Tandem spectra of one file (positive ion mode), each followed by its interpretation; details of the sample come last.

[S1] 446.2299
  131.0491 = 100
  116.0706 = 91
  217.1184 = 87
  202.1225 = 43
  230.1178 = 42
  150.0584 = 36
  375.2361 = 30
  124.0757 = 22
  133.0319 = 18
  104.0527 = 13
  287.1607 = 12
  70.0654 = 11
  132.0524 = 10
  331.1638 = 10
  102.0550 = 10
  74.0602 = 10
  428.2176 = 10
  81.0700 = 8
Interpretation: C23H32N3O6+; most likely C23H31N3O6 as [M+H]+. No structure assigned. Estimated probability 0.88. Retention time: 3.4 min.
Fragment ions: 70.0654 C4H8N+ | 74.0602 C3H8NO+ | 81.0700 C6H9+ | 102.0550 C4H8NO2+ | 116.0706 C5H10NO2+ | 124.0757 C7H10NO+ | 131.0491 C9H7O+ | 202.1225 C13H16NO+ | 217.1184 C9H17N2O4+ | 230.1178 C14H16NO2+ | 287.1607 C13H23N2O5+ | 331.1638 C18H23N2O4+ | 428.2176 C23H30N3O5+ loss of H2O
Candidates for C23H31N3O6 [M+H]+, with the chance of each: CC(C)C(NC(=O)C=Cc1ccccc1)C(=O)NC(C(=O)N1CCCC1C(=O)O)C(C)O (in silico): 0.12 | not listed: 0.88

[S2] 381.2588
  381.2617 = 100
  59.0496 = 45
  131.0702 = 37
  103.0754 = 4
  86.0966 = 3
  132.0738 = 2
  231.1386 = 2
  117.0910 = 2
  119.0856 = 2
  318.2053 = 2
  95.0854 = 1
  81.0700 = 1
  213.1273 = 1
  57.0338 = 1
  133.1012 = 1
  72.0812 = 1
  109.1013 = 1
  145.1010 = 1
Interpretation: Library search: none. Ranked ion formulas (unconfirmed): C17H37N2O7+ (score 0.08, explains 86%). Small ions: 103.0754 C5H11O2+, 86.0966 C5H12N+, 59.0496 C3H7O+. Retention time: 3.4 min.

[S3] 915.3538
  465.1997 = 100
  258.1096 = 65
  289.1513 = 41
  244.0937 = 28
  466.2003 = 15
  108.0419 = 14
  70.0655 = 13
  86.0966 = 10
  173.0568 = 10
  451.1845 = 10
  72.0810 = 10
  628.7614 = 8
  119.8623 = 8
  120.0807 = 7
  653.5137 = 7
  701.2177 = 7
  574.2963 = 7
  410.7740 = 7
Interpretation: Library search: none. No confident formula. Small ions: 120.0807 C8H10N+, 86.0966 C5H12N+, 72.0810 C4H10N+, 70.0655 C4H8N+. Retention time: 3.4 min.

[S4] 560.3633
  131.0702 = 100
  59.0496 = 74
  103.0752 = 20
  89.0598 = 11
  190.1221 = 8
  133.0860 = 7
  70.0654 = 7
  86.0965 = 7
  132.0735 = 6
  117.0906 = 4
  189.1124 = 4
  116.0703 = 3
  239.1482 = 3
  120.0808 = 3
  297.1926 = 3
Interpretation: C25H54NO12+; most likely C25H50O12 as [M+NH4]+. No structure assigned. A better scan would help confirm this. Estimated probability 0.87. Retention time: 3.3 min.
Fragment ions: 59.0496 C3H7O+ | 89.0598 C4H9O2+ | 103.0752 C5H11O2+ | 131.0702 C6H11O3+ | 133.0860 C6H13O3+ | 190.1221 C12H16NO+
Candidates for C25H50O12 [M+NH4]+, with the chance of each: COCCOCCOCCOCCOCCOCCOCCOCCOCCOCC(=O)OC(C)(C)C: 0.40 | not listed: 0.60

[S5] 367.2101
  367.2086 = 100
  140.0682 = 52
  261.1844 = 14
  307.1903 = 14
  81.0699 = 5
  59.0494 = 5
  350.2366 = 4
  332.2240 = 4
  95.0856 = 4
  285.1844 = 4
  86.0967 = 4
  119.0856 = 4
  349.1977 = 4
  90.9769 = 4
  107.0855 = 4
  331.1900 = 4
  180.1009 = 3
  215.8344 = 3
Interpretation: Tentative composition C18H32NaO6+. A better scan would help confirm this. Retention time: 3.4 min.

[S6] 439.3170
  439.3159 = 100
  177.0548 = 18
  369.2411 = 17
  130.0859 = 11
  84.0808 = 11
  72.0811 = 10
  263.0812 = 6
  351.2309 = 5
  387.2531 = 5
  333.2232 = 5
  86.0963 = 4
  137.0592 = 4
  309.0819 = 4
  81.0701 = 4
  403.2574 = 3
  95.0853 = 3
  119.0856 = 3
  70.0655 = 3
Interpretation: Tentative composition C24H43N2O5+. Another ion of the same compound would help confirm this. Estimated probability 0.51. Retention time: 3.4 min.
Fragment ions: 70.0655 C4H8N+ | 72.0811 C4H10N+ | 81.0701 C6H9+ | 84.0808 C5H10N+ | 86.0963 C5H12N+ | 95.0853 C7H11+ | 119.0856 C9H11+ | 130.0859 C6H12NO2+ | 137.0592 C8H9O2+ | 177.0548 C10H9O3+ | 439.3159 C24H43N2O5+ (precursor)

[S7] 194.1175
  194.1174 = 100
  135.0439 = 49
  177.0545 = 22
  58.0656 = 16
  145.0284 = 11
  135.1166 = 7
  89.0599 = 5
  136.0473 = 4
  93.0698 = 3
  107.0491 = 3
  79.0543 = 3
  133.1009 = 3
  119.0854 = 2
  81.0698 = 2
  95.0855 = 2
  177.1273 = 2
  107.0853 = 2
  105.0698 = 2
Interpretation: Tentative composition C11H16NO2+. Estimated probability 0.79. Retention time: 3.4 min.
Fragment ions: 58.0656 C3H8N+ | 79.0543 C6H7+ | 81.0698 C6H9+ | 93.0698 C7H9+ | 95.0855 C7H11+ loss of C4H5NO2 | 107.0491 C7H7O+ loss of C4H9NO | 119.0854 C9H11+ loss of C2H5NO2 | 133.1009 C10H13+ loss of CH3NO2 | 135.0439 C8H7O2+ loss of C3H9N | 135.1166 C10H15+ loss of CHNO2 | 194.1174 C11H16NO2+ (precursor)
Candidates for C11H16NO2 [M]+, with the chance of each: (4-carboxyphenyl)methyl-trimethylazanium, C[N+](C)(C)Cc1ccc(C(=O)O)cc1: 0.16 | not listed: 0.84

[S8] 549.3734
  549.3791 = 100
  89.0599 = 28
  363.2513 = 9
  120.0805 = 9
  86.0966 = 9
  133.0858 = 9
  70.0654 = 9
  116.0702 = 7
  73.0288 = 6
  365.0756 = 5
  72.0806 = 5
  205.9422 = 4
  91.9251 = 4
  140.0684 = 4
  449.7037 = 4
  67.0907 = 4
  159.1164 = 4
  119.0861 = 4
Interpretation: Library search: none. No confident formula. Small ions: 159.1164 C12H15+, 120.0805 C8H10N+, 119.0861 C9H11+, 116.0702 C5H10NO2+, 89.0599 C4H9O2+, 86.0966 C5H12N+, 73.0288 C3H5O2+, 72.0806 C4H10N+, 70.0654 C4H8N+. Retention time: 3.4 min.

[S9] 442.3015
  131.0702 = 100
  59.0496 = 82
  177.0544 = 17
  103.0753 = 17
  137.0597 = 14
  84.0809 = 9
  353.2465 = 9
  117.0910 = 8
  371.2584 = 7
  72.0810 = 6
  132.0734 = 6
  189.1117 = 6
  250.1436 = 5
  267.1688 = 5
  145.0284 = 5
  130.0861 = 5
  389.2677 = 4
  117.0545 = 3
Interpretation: Tentative composition C20H44NO9+. Estimated probability 0.50. Retention time: 3.4 min.
Fragment ions: 59.0496 C3H7O+ | 103.0753 C5H11O2+ | 117.0910 C6H13O2+ | 131.0702 C6H11O3+ | 137.0597 C8H9O2+ | 145.0284 C9H5O2+ | 177.0544 C10H9O3+ | 189.1117 C9H17O4+

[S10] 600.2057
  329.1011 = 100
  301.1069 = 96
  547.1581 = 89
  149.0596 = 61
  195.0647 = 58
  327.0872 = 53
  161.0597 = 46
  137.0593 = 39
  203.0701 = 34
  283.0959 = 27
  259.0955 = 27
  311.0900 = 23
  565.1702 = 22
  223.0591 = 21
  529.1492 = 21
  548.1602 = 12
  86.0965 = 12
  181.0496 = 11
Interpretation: C30H34NO12+; most likely C30H30O12 as [M+NH4]+. No structure assigned. Estimated probability 0.81. Retention time: 3.4 min.
Fragment ions: 137.0593 C8H9O2+ | 149.0596 C9H9O2+ | 161.0597 C10H9O2+ | 181.0496 C9H9O4+ | 195.0647 C10H11O4+ | 203.0701 C12H11O3+ | 223.0591 C11H11O5+ | 259.0955 C15H15O4+ | 283.0959 C17H15O4+ | 301.1069 C17H17O5+ | 311.0900 C18H15O5+ | 327.0872 C18H15O6+ | 329.1011 C18H17O6+ | 529.1492 C30H25O9+ loss of H9NO3 | 547.1581 C30H27O10+ loss of 2 H2O + NH3 | 565.1702 C30H29O11+ loss of H2O + NH3

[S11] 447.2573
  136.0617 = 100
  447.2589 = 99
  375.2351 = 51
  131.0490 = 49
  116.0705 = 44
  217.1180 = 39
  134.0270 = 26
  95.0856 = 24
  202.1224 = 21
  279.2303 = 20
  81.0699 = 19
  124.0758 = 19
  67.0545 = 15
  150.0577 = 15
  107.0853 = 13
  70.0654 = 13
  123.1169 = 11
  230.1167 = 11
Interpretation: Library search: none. No confident formula. Small ions: 124.0758 C7H10NO+, 123.1169 C9H15+, 116.0705 C5H10NO2+, 107.0853 C8H11+, 95.0856 C7H11+, 81.0699 C6H9+, 70.0654 C4H8N+, 67.0545 C5H7+. Retention time: 3.4 min.

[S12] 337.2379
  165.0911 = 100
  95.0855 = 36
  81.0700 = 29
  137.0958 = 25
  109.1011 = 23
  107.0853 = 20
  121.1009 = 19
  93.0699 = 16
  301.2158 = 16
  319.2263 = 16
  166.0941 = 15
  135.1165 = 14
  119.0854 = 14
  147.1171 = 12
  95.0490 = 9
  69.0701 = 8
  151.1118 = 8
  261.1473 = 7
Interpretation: The ion is C20H33O4+. A better scan would help confirm this. Estimated probability 0.95. Retention time: 3.3 min.
Fragment ions: 69.0701 C5H9+ | 81.0700 C6H9+ | 93.0699 C7H9+ | 95.0490 C6H7O+ | 95.0855 C7H11+ | 107.0853 C8H11+ | 109.1011 C8H13+ | 119.0854 C9H11+ | 121.1009 C9H13+ | 135.1165 C10H15+ | 137.0958 C9H13O+ | 147.1171 C11H15+ | 151.1118 C10H15O+ | 165.0911 C10H13O2+ | 301.2158 C20H29O2+ loss of 2 H2O | 319.2263 C20H31O3+ loss of H2O

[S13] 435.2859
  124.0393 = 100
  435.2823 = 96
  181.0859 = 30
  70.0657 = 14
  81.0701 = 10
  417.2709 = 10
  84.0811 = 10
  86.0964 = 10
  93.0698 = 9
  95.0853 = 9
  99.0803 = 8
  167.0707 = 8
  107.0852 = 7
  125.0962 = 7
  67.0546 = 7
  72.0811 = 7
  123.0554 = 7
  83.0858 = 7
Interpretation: Tentative composition C24H39N2O5+. Estimated probability 0.53. Retention time: 3.4 min.
Fragment ions: 67.0546 C5H7+ | 70.0657 C4H8N+ | 72.0811 C4H10N+ | 81.0701 C6H9+ | 83.0858 C6H11+ | 84.0811 C5H10N+ | 86.0964 C5H12N+ | 93.0698 C7H9+ | 95.0853 C7H11+ | 99.0803 C6H11O+ | 107.0852 C8H11+ | 123.0554 C6H7N2O+ | 124.0393 C6H6NO2+ | 125.0962 C8H13O+ | 167.0707 C9H11O3+ | 181.0859 C10H13O3+ | 435.2823 C24H39N2O5+ (precursor)

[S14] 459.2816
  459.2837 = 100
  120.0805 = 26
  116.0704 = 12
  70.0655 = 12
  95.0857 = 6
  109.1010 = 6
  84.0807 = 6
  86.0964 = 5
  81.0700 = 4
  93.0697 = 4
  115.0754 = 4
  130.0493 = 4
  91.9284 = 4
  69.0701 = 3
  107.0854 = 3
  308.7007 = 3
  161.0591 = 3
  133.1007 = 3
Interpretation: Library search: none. No confident formula. Small ions: 133.1007 C10H13+, 130.0493 C5H8NO3+, 120.0805 C8H10N+, 116.0704 C5H10NO2+, 115.0754 C6H11O2+, 109.1010 C8H13+, 107.0854 C8H11+, 95.0857 C7H11+, 93.0697 C7H9+, 86.0964 C5H12N+, 84.0807 C5H10N+, 81.0700 C6H9+, 70.0655 C4H8N+, 69.0701 C5H9+. Retention time: 3.3 min.

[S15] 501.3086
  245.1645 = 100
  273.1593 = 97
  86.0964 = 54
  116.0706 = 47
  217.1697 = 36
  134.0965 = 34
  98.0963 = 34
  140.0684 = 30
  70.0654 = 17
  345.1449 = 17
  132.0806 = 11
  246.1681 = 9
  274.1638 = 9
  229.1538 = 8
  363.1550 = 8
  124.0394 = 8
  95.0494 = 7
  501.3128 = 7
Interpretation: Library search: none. No confident formula. Small ions: 134.0965 C9H12N+, 132.0806 C9H10N+, 124.0394 C6H6NO2+, 116.0706 C5H10NO2+, 98.0963 C6H12N+, 95.0494 C6H7O+, 86.0964 C5H12N+, 70.0654 C4H8N+. Retention time: 3.4 min.

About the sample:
Source: Mus musculus
Mass spectrometer: Q Exactive
Study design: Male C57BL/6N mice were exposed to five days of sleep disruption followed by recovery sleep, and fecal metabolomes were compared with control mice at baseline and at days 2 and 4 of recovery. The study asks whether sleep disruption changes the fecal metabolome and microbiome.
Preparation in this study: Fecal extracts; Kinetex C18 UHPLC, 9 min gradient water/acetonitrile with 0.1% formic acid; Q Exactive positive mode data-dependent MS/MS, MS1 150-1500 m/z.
Strain: C57BL/6N
Material: feces
Method: C18 UHPLC, Q Exactive, positive mode
Project: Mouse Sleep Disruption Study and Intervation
